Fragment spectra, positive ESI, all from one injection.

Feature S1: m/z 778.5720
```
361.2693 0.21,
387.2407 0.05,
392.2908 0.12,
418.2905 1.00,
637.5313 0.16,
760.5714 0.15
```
Ion formula C45H81NO7P+; adduct and structure open. A better scan would help confirm this. It comes off at 21.8 min.

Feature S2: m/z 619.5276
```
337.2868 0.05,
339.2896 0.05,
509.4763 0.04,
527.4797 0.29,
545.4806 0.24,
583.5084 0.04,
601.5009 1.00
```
Ion formula C39H71O5+; adduct and structure open. Another ion of the same compound would help confirm this. Much of the strong signal is not assigned to this ion. It comes off at 22.4 min.

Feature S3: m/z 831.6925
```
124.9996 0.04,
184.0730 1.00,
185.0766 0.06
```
Likely formula C47H95N2O7P ([M+H]+, ion C47H96N2O7P+). It comes off at 22.5 min.
Fragment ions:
m/z 184.0730 C5H15NO4P+

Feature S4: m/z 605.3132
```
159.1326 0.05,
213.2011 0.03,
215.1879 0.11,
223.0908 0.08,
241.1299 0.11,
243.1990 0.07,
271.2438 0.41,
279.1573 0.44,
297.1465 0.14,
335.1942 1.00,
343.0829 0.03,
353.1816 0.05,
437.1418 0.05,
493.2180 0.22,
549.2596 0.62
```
Ion formula C33H51O6P2+; adduct and structure open. A better scan would help confirm this. It comes off at 20.2 min.

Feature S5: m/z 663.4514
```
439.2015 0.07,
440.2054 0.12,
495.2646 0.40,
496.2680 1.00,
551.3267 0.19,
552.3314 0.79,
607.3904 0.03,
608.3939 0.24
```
[M+H]+ of C42H63O4P, probably Tris(2,4-di-tert-butylphenyl)phosphate, CC(C)(C)c1ccc(OP(=O)(Oc2ccc(C(C)(C)C)cc2C(C)(C)C)Oc2ccc(C(C)(C)C)cc2C(C)(C)C)c(C(C)(C)C)c1. It comes off at 21.1 min.

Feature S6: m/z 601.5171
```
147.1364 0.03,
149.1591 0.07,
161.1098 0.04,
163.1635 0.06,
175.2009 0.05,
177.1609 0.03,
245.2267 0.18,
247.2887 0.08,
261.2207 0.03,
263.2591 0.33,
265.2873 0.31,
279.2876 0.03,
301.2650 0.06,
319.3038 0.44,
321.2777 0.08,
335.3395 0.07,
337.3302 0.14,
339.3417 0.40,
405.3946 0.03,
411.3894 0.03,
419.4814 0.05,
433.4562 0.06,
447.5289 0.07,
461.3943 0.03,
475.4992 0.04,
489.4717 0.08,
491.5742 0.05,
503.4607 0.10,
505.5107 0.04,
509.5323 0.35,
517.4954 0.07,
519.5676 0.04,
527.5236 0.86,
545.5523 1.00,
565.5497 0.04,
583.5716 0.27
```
Best ion formula, uncertain: C39H69O4+. It comes off at 22.4 min.

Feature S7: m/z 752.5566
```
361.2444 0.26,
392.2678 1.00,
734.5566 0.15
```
Best ion formula, uncertain: C43H79NO7P+. It comes off at 21.9 min.

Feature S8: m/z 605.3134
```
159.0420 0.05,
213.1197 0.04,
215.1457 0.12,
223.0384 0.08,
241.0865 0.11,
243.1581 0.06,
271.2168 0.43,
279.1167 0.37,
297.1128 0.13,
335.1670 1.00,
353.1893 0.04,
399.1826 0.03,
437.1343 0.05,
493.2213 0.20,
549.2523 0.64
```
[M+H]+ of C33H50O6P2, probably Bis (2,4-di-tert-butylphenyl) pentaerythritol diphosphite, CC(C)(C)c1ccc(OP2OCC3(CO2)COP(Oc2ccc(C(C)(C)C)cc2C(C)(C)C)OC3)c(C(C)(C)C)c1. A better scan would help confirm this. It comes off at 20.3 min.
Fragment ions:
m/z 549.2523 C29H43O6P2+
m/z 279.1167 C22H15+
m/z 241.0865 C15H13O3+
Possible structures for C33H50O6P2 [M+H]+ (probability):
Bis (2,4-di-tert-butylphenyl) pentaerythritol diphosphite, CC(C)(C)c1ccc(OP2OCC3(CO2)COP(Oc2ccc(C(C)(C)C)cc2C(C)(C)C)OC3)c(C(C)(C)C)c1 (73%)
other (27%)

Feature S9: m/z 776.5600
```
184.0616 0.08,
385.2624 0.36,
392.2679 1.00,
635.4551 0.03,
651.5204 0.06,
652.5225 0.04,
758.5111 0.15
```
Best ion formula, uncertain: C45H79NO7P+. A better scan would help confirm this. It comes off at 21.3 min.

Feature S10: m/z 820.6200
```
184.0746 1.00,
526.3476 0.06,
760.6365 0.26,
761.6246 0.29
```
Likely formula C48H86NO7P ([M+H]+, ion C48H87NO7P+). Likely class: Glycerophospholipids. It comes off at 21.4 min.
Fragment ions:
m/z 184.0746 C12H10NO+

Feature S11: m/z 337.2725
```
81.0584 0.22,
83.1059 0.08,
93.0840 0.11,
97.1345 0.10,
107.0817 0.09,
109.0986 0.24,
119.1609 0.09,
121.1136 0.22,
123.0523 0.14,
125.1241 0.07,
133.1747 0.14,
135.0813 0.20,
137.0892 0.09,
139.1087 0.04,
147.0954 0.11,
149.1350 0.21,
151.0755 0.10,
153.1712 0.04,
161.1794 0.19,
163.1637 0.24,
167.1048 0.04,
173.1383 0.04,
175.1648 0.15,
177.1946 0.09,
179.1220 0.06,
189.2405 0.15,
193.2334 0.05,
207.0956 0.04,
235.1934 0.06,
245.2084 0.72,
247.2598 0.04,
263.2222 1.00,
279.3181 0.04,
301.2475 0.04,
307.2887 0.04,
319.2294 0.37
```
Best ion formula, uncertain: C21H37O3+. Much of the strong signal is not assigned to this ion. It comes off at 22.4 min.

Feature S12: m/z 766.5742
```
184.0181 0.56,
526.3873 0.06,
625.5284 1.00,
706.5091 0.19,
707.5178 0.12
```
Best ion formula, uncertain: C44H81NO7P+. A better scan would help confirm this. It comes off at 19.8 min.
Fragment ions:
m/z 625.5284 C38H74O4P+
m/z 526.3873 C26H57NO7P+

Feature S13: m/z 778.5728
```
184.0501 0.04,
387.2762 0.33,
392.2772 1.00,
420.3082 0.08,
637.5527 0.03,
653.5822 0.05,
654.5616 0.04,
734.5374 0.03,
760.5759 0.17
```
Best ion formula, uncertain: C45H81NO7P+. It comes off at 22.3 min.
Fragment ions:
m/z 392.2772 C23H38NO4+
m/z 387.2762 C24H37NO3+•

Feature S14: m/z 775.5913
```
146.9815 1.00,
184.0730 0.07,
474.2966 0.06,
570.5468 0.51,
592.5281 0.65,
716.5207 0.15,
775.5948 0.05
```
Best ion formula, uncertain: C42H84N2O8P+. A better scan would help confirm this. It comes off at 19.3 min.
Fragment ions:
m/z 775.5948 precursor
m/z 716.5207 C39H75NO8P+
m/z 592.5281 C37H70NO4+
m/z 474.2966 C24H45NO6P+
m/z 184.0730 C5H15NO4P+

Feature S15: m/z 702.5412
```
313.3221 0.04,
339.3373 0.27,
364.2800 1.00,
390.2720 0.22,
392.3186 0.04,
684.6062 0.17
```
Best ion formula, uncertain: C39H77NO7P+. A better scan would help confirm this. It comes off at 21.7 min.

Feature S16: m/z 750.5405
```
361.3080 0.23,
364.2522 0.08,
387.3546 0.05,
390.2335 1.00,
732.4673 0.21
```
Likely the lipid PE 38:4 (C43H78NO8P, [M+H-H2O]+). It comes off at 20.3 min.
Fragment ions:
m/z 361.3080 C24H41O2+

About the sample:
Organism: Homo sapiens
Acquired on: LTQ Velos ETD
Study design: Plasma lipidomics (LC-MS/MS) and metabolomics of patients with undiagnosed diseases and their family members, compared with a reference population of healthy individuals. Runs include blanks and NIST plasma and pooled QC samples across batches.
Material: blood plasma
Clinical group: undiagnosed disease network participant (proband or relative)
Method: LC-MS/MS lipidomics, positive mode
Data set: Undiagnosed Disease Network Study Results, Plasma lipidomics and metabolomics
